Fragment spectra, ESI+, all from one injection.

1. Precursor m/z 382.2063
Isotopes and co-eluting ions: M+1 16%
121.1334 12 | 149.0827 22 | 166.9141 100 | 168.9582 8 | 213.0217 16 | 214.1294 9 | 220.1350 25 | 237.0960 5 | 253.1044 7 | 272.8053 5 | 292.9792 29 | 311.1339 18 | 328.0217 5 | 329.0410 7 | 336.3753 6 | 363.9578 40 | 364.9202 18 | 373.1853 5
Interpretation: Best ion formula, uncertain: C16H32NO9+. This scan alone may not settle the call. Much of the strong signal is not assigned to this ion. It comes off at 1606 s. Collision energy 35.

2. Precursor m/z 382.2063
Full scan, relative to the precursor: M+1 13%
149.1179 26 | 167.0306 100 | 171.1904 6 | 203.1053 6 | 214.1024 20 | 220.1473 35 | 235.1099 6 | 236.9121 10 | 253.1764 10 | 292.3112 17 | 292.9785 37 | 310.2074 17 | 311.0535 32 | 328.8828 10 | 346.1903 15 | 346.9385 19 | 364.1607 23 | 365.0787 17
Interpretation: Best ion formula, uncertain: C16H32NO9+. This scan alone may not settle the call. Much of the strong signal is not assigned to this ion. It comes off at 1608 s. Collision energy 35.

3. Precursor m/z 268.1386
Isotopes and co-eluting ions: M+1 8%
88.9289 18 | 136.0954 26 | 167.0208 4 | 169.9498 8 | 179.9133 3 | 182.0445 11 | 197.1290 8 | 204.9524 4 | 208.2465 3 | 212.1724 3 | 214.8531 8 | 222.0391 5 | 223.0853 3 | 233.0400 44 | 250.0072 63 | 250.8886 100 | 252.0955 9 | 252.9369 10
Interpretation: Best ion formula, uncertain: C10H22NO7+. This scan alone may not settle the call. Much of the strong signal is not assigned to this ion. It comes off at 1590 s. Collision energy 35.

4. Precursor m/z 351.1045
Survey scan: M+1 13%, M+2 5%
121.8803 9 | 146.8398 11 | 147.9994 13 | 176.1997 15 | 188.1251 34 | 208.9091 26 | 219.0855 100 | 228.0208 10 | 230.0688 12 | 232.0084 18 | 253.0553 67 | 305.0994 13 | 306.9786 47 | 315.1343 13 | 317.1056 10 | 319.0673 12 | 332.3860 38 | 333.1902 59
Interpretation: Neutral losses: CH2O2 to 305.0994. Formula: undetermined. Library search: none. It comes off at 1535 s. Collision energy 35.

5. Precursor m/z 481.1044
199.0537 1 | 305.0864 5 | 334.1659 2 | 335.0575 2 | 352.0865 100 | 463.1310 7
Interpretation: Tentative formulas, best first: C19H26KN2O8S+ (86% of fragment height). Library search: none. The spectrum may be mixed. It comes off at 1604 s. Collision energy 35.

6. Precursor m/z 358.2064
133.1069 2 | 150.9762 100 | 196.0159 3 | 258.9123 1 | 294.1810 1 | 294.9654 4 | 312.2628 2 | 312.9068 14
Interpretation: Formula: undetermined. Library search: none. The spectrum may be mixed. It comes off at 1554 s. Collision energy 35.

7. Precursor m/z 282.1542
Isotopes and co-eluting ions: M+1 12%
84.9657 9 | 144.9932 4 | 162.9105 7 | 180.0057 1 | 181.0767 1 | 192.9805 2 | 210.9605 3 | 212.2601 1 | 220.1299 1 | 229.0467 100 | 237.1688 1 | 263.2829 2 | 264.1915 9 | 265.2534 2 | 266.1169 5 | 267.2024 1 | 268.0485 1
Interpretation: Ion formula C11H24NO7+; adduct and structure open. This scan alone may not settle the call. Much of the strong signal is not assigned to this ion. It comes off at 1593 s. Collision energy 35.

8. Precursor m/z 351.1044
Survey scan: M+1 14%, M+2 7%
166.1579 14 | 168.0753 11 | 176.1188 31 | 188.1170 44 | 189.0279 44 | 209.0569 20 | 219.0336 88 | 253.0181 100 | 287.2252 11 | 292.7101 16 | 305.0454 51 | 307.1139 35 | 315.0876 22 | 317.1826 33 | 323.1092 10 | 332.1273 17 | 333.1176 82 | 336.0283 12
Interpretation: Neutral losses: CO to 323.1092, CO2 to 307.1139. Formula: undetermined. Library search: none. It comes off at 1585 s. Collision energy 35.

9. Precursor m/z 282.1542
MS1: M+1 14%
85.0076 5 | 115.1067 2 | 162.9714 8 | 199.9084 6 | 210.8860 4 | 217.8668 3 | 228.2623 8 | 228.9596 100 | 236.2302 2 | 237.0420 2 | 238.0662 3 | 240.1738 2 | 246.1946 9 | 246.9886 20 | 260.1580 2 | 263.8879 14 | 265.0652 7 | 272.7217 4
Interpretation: Best ion formula, uncertain: C11H24NO7+. This scan alone may not settle the call. Much of the strong signal is not assigned to this ion. It comes off at 1567 s. Collision energy 35.

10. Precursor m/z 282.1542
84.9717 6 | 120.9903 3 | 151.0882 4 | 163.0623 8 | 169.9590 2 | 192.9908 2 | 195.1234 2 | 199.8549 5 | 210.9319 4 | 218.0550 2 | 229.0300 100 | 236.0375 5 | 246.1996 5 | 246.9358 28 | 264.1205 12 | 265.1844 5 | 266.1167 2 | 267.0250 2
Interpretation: Best ion formula, uncertain: C11H24NO7+. This scan alone may not settle the call. Much of the strong signal is not assigned to this ion. It comes off at 1563 s. Collision energy 35.

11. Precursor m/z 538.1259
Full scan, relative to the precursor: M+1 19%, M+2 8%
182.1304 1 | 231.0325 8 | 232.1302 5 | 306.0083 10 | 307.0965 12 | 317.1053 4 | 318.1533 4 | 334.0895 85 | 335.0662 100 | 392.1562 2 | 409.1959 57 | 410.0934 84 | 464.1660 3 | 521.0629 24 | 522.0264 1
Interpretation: Tentative formulas, best first: C21H29KN3O9S+ (90% of fragment height). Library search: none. It comes off at 1527 s. Collision energy 35.

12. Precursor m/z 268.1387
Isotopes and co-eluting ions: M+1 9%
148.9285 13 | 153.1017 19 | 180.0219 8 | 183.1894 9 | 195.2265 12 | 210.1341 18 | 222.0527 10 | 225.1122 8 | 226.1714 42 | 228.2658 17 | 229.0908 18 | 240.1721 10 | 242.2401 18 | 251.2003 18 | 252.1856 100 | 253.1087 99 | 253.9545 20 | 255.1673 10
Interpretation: Best ion formula, uncertain: C10H22NO7+. This scan alone may not settle the call. Much of the strong signal is not assigned to this ion. It comes off at 1601 s. Collision energy 35.

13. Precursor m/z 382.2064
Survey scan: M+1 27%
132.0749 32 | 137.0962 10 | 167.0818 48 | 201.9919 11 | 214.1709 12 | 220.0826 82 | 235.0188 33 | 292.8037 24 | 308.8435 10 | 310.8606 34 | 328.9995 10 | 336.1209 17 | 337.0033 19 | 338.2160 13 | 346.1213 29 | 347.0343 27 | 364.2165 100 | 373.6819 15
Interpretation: Neutral losses: CO2 to 338.2160. Formula: undetermined. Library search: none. It comes off at 1558 s. Collision energy 35.

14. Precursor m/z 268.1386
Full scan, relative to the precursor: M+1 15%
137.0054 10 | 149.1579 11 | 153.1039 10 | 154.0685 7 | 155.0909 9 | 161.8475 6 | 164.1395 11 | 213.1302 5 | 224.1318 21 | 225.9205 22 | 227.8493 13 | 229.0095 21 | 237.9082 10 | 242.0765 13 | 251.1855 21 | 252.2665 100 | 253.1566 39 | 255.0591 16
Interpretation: Best ion formula, uncertain: C10H22NO7+. This scan alone may not settle the call. Much of the strong signal is not assigned to this ion. It comes off at 1598 s. Collision energy 35.

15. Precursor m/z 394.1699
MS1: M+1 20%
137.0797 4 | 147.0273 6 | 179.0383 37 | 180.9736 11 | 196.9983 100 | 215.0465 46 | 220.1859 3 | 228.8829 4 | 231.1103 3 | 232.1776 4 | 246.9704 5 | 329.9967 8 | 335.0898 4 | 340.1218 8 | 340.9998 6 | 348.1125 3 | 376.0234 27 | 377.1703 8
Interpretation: Ion formula C16H28NO10+; adduct and structure open. This scan alone may not settle the call. Much of the strong signal is not assigned to this ion. It comes off at 1622 s. Collision energy 35.

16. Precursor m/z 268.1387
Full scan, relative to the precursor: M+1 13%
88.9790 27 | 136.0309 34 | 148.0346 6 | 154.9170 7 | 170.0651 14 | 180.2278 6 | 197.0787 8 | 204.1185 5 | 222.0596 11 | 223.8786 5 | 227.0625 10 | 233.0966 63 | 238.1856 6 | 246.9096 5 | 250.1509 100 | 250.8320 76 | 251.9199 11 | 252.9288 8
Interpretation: Best ion formula, uncertain: C10H22NO7+. This scan alone may not settle the call. Much of the strong signal is not assigned to this ion. It comes off at 1588 s. Collision energy 35.

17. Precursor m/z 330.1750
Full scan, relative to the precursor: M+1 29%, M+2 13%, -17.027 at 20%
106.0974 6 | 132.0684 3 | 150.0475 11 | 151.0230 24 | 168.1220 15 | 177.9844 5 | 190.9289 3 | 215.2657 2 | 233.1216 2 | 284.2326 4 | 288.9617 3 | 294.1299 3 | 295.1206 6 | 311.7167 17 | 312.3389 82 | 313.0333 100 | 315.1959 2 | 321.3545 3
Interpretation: Neutral losses: C6H10O5 to 168.1220. Formula: undetermined. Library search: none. It comes off at 1525 s. Collision energy 35.

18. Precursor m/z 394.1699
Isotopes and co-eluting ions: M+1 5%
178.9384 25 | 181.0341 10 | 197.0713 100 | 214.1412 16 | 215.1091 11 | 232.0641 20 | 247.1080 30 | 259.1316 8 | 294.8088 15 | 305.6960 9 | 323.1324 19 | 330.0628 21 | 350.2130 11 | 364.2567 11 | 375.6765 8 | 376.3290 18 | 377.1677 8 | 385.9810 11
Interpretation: Best ion formula, uncertain: C16H28NO10+. This scan alone may not settle the call. Much of the strong signal is not assigned to this ion. It comes off at 1575 s. Collision energy 35.

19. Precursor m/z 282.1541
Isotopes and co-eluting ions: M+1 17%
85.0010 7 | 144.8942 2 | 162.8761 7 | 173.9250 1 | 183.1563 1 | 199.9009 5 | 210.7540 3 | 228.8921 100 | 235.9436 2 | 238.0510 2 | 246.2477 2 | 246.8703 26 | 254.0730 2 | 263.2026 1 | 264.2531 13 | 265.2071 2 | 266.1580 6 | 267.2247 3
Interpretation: Ion formula C11H24NO7+; adduct and structure open. This scan alone may not settle the call. Much of the strong signal is not assigned to this ion. It comes off at 1592 s. Collision energy 35.

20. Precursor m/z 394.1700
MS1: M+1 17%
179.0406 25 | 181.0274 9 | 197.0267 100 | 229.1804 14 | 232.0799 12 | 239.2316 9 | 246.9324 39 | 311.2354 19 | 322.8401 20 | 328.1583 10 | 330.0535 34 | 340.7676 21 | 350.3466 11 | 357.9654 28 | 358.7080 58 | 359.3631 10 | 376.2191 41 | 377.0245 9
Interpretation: Best ion formula, uncertain: C16H28NO10+. This scan alone may not settle the call. Much of the strong signal is not assigned to this ion. It comes off at 1577 s. Collision energy 35.

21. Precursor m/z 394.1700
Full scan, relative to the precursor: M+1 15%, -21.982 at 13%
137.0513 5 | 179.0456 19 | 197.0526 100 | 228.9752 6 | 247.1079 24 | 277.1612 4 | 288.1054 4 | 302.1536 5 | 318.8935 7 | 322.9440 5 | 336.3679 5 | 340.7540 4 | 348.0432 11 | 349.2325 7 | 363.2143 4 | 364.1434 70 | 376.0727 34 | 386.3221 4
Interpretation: Best ion formula, uncertain: C16H28NO10+. This scan alone may not settle the call. Much of the strong signal is not assigned to this ion. It comes off at 1552 s. Collision energy 35.

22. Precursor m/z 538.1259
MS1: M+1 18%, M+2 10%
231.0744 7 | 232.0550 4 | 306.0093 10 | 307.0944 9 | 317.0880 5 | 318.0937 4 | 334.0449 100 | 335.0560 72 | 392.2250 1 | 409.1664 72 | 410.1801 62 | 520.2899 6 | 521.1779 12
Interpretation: Tentative formulas, best first: C21H29KN3O9S+ (88% of fragment height). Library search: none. It comes off at 1548 s. Collision energy 35.

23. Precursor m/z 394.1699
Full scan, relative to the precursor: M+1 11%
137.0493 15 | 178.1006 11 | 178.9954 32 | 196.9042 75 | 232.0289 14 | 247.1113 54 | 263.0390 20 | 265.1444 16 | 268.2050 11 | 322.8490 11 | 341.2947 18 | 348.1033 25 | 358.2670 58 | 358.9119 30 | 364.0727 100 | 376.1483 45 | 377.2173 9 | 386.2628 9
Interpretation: Best ion formula, uncertain: C16H28NO10+. This scan alone may not settle the call. Much of the strong signal is not assigned to this ion. It comes off at 1550 s. Collision energy 35.

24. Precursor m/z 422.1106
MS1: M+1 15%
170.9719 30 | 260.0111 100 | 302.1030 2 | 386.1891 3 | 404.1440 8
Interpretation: Tentative formulas, best first: C18H21N3O7P+ (79% of fragment height). The first would be C18H20N3O7P as [M+H]+. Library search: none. It comes off at 1589 s. Collision energy 35.

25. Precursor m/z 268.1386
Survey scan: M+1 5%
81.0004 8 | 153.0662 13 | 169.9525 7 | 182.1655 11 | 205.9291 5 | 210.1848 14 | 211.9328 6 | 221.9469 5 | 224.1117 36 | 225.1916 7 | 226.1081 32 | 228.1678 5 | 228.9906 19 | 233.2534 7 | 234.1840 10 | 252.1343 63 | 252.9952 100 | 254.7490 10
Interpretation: Best ion formula, uncertain: C10H22NO7+. This scan alone may not settle the call. Much of the strong signal is not assigned to this ion. It comes off at 1600 s. Collision energy 35.

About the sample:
Listed for the study as a whole: Petroselinum crispum, blank sample
MS platform: LTQ-FT (Thermo Fisher Scientific)
Sample: organism: Petroselinum crispum; treatment: greenhouse grown; tissue: shoot; cultivar: Paramount
Study: LC-MS analysis of parsley
Repository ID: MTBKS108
